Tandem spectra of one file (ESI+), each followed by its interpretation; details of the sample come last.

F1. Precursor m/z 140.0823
[56.0501, 0.071] "C3H6N+ (C3H4N2O lost)"
[57.0454, 0.092] "C2H5N2+ (C4H5NO lost)"
[58.0293, 0.319] "C2H4NO+ (C4H6N2 lost)"
[59.0609, 0.053] "C2H7N2+ (C4H3NO lost)"
[71.0608, 0.050] "C3H7N2+ (C3H3NO lost)"
[81.0449, 0.083] "C4H5N2+ (C2H5NO lost)"
[82.0655, 0.061] "C5H8N+ (CH2N2O lost)"
[95.0606, 0.118] "C5H7N2+ (CH3NO lost)"
[97.0762, 0.120] "C5H9N2+ (HNCO lost)"
[98.0477, 0.065]
[98.0715, 1.000] "C4H8N3+ (C2H2O lost)"
[98.0966, 0.074]
[99.0554, 0.154] "C4H7N2O+ (C2H3N lost)"
[99.0921, 0.088]
[111.0921, 0.049]
[122.0717, 0.449] "C6H8N3+ (H2O lost)"
[123.0921, 0.059]
[140.0822, 0.308] "C6H10N3O+ precursor"
ID: Likely formula C6H9N3O ([M+H]+, ion C6H10N3O+). Confidence 0.84. Observed at 487 s.

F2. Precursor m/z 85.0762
[58.0657, 0.078] "C3H8N+ (HCN lost)"
[67.9016, 0.057]
[68.0499, 0.350] "C4H6N+ (NH3 lost)"
[85.0763, 1.000] "C4H9N2+ precursor"
ID: Likely formula C4H8N2 ([M+H]+, ion C4H9N2+). Confidence 0.80. Observed at 489 s.

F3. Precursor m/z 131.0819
[59.0609, 0.091] "C2H7N2+ (C3H4O2 lost)"
[60.0448, 0.138] "C2H6NO+ (C3H5NO lost)"
[62.9296, 0.080]
[72.0811, 0.196] "C4H10N+ (CHNO2 lost)"
[74.0970, 0.091]
[85.0763, 1.000] "C4H9N2+ (CH2O2 lost)"
[86.0601, 0.053] "C4H8NO+ (CH3NO lost)"
[88.0044, 0.113]
[88.0759, 0.127] "C4H10NO+ (HNCO lost)"
[88.1118, 0.058]
[121.9669, 0.070]
ID: Likely formula C5H10N2O2 ([M+H]+, ion C5H11N2O2+). Class: Carboxylic acids and derivatives. Confidence 0.83. Observed at 486 s.
Ranked candidates for C5H10N2O2 [M+H]+: O=C(O)C1CCCNN1 (0.20); 1-amino-l-proline, NN1CCCC1C(=O)O (0.06); piperazine-2-carboxylic acid, O=C(O)C1CNCCN1 (0.05); none of these (0.69)

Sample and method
Source: Homo sapiens
MS platform: Q Exactive
Preparation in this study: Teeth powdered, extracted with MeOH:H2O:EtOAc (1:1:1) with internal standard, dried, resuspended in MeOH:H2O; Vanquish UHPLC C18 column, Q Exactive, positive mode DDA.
Treatment: peroxymonosulfate bleaching
Material: tooth crown (enamel and dentin)
Method: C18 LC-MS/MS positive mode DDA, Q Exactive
Study: phase 3 300 human teeth samples
Keywords: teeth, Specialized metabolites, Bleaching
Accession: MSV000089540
